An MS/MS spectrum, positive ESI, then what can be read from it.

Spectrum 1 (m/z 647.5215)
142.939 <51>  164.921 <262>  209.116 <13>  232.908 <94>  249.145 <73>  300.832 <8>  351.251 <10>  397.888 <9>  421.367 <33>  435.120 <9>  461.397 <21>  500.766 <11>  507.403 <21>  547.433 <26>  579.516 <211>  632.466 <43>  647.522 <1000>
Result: Likely inorganic or metal-containing ion. Retention time: 12.6 min.

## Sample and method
Sample origin: Mus musculus
MS platform: Q Exactive
Preparation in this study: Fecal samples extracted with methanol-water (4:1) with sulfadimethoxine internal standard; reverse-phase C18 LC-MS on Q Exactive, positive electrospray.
Run details: extract: methanol-water (4:1); method: C18 reverse phase, positive ESI, Q Exactive; time: day 96; treatment: normal chow diet (control); material: feces; health: healthy
Dataset: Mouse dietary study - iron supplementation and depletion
